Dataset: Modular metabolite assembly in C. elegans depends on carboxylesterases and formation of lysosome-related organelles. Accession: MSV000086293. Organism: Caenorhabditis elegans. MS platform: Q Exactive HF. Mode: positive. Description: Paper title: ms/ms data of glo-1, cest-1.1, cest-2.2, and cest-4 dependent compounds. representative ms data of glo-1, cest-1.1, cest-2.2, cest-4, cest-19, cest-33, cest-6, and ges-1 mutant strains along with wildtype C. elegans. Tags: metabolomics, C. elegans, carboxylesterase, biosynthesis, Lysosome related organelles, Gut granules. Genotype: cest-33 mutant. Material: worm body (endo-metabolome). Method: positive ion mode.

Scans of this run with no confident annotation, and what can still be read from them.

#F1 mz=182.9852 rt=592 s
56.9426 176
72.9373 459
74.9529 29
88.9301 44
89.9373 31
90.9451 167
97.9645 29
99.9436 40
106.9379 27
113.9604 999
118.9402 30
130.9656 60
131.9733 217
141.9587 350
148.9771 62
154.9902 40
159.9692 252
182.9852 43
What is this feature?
Reads as inorganic or metal-containing ion. (p = 0.80)

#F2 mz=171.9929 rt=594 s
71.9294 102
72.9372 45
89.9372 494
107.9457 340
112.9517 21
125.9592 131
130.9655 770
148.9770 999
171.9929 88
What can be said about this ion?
Reads as inorganic or metal-containing ion. (p = 0.80)

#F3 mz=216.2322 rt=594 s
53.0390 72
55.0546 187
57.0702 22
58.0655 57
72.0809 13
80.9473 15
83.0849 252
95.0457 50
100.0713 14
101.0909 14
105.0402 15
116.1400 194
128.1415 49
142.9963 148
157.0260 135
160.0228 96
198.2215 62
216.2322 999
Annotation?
Likely formula C13H29NO ([M+H]+, ion C13H30NO+).

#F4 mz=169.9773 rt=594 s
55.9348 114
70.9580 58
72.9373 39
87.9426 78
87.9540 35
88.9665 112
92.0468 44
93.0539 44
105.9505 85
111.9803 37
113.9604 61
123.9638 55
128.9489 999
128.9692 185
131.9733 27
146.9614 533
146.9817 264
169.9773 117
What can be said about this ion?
Reads as inorganic or metal-containing ion. (p = 0.80)

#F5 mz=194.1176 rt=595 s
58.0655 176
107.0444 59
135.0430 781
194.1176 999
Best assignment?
[M]+ of C11H16NO2; best candidate, uncertain: (4-carboxyphenyl)methyl-trimethylazanium, C[N+](C)(C)Cc1ccc(C(=O)O)cc1. (p = 0.58).
Fragment ions: m/z 194.1176 C11H16NO2+ (precursor) | m/z 135.0430 C8H7O2+ (loss of C3H9N) | m/z 58.0655 C3H8N+
Possible structures for C11H16NO2 [M]+ (probability): (4-carboxyphenyl)methyl-trimethylazanium, C[N+](C)(C)Cc1ccc(C(=O)O)cc1 (0.58) | (3-carboxyphenyl)methyl-trimethylazanium, C[N+](C)(C)Cc1cccc(C(=O)O)c1 (0.06) | something else (0.36)

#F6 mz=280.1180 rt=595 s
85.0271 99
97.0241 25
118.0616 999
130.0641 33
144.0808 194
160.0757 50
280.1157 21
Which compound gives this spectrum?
[M+H]+ of C14H17NO5; best candidate, uncertain: iglu#1, OCC1OC(n2ccc3ccccc32)C(O)C(O)C1O. (p = 0.53).
Fragment ions: m/z 280.1157 C14H18NO5+ (precursor) | m/z 144.0808 C10H10N+ | m/z 85.0271 C4H5O2+
Possible structures for C14H17NO5 [M+H]+ (probability): iglu#1, OCC1OC(n2ccc3ccccc32)C(O)C(O)C1O (0.53) | something else (0.47)

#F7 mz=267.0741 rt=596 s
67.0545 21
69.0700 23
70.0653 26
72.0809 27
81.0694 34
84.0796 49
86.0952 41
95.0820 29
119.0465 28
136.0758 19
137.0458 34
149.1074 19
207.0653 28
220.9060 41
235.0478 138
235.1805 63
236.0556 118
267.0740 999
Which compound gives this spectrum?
By mass alone: 81.0694 C6H9+.

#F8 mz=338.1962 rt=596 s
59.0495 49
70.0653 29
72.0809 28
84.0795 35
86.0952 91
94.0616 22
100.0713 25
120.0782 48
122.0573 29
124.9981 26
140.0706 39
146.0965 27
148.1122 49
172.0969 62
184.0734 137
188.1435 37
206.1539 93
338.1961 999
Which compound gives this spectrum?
No annotation.

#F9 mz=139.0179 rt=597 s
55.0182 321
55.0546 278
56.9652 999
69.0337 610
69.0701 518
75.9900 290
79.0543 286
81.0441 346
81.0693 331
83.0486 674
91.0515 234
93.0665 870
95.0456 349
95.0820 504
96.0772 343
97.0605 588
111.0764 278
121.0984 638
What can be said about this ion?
No confident match or formula.

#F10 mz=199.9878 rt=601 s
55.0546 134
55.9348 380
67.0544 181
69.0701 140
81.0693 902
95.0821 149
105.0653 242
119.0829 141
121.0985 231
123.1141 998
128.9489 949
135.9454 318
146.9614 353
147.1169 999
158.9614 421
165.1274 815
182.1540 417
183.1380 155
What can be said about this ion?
Reads as iron adduct ion (FeC5H8N2O3+). (p = 0.97)

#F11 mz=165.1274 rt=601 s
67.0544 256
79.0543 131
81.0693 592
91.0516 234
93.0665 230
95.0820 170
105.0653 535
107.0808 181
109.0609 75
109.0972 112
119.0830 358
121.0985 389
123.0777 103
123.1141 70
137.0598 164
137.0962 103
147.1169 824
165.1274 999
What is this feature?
Ion formula C11H17O+; adduct and structure open. Another ion of the same compound would help confirm this.

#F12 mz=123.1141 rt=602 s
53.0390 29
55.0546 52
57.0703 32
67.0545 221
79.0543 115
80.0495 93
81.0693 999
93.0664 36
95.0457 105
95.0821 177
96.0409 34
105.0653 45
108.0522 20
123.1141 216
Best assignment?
Precursor loses C2H4 to 95.0821.

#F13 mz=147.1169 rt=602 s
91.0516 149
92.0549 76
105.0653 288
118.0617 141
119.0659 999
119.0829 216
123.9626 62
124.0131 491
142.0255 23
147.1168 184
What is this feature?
Ion formula C11H15+; adduct and structure open. A better scan would help confirm this. Some main peaks are unassigned, so the spectrum may be mixed.

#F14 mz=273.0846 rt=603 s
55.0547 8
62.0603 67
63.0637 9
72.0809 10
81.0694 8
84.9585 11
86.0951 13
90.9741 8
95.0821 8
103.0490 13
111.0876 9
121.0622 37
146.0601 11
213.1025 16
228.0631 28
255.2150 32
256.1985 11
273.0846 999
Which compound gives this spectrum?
By mass alone: 81.0694 C6H9+.

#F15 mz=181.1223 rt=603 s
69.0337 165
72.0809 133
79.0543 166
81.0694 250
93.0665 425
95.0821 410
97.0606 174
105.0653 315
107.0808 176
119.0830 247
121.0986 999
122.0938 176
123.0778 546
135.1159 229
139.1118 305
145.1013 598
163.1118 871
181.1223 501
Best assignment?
Ion formula C11H17O2+; adduct and structure open. A better scan would help confirm this.

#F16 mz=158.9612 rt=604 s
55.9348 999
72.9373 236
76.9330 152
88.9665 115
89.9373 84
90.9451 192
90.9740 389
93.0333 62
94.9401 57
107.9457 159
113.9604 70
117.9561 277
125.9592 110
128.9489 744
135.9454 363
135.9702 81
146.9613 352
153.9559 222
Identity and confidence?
Reads as inorganic or metal-containing ion. (p = 0.80)

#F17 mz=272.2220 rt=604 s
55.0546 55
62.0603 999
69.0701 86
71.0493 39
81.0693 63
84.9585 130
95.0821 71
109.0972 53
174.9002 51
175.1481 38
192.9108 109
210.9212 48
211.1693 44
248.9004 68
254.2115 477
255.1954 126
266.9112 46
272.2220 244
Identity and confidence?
Best ion formula, uncertain: C15H30NO3+. The call may need more than this one scan. (p = 0.81).
Fragment ions: m/z 272.2220 C15H30NO3+ (precursor) | m/z 81.0693 C6H9+ | m/z 69.0701 C5H9+ | m/z 62.0603 C2H8NO+ | m/z 55.0546 C4H7+
Possible structures for C15H29NO3 [M+H]+ (probability): CC(=O)CCCCCCCCCCC(=O)NCCO (in silico) (0.10) | something else (0.90)

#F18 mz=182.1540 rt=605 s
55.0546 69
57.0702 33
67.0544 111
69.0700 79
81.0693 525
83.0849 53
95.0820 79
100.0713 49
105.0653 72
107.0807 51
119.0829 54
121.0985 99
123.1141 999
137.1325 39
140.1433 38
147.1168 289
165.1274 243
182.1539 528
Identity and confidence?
Ion formula C11H20NO+; adduct and structure open. A better scan would help confirm this.

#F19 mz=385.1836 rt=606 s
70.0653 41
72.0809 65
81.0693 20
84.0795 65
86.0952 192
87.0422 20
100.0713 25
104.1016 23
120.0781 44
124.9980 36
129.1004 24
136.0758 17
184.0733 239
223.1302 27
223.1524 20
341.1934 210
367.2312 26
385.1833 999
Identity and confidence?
Precursor loses C6H10O5 to 223.1302. By mass alone: 81.0693 C6H9+.

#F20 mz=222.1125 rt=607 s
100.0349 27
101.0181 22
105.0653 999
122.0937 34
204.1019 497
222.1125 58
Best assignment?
Best ion formula, uncertain: C12H16NO3+. The call may need more than this one scan.

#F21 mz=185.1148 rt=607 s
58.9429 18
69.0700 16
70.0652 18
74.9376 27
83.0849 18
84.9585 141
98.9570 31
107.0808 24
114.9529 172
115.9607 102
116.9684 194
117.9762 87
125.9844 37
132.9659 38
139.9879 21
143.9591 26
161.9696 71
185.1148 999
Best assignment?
By mass alone: 83.0849 C6H11+.

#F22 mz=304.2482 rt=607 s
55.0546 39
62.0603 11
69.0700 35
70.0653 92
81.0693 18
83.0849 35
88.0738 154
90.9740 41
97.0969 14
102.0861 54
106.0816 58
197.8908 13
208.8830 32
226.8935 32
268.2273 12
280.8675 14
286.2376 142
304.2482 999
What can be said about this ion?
By mass alone: 83.0849 C6H11+, 81.0693 C6H9+.

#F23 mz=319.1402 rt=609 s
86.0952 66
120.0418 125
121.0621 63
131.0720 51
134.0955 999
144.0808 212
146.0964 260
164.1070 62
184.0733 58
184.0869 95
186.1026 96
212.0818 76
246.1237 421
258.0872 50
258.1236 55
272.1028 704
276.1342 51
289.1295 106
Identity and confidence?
Best ion formula, uncertain: C15H19N4O4+. The call may need more than this one scan. (p = 0.69).
Fragment ions: m/z 146.0964 C10H12N+ | m/z 144.0808 C10H10N+ | m/z 134.0955 C9H12N+ | m/z 86.0952 C5H12N+
Possible structures for C15H18N4O4 [M+H]+ (probability): NCC(=O)NC(Cc1c[nH]c2ccccc12)C(=O)NCC(=O)O (0.35) | something else (0.65)

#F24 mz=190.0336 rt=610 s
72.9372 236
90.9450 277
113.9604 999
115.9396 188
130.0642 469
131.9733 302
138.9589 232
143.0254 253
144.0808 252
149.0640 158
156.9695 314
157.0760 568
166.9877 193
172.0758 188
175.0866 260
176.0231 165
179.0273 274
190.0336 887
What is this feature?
No confident match or formula.

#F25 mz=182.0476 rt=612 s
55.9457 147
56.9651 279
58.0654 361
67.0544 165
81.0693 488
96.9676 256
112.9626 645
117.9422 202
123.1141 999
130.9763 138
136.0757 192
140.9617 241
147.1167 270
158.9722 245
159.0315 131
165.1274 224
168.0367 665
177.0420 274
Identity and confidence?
No annotation.
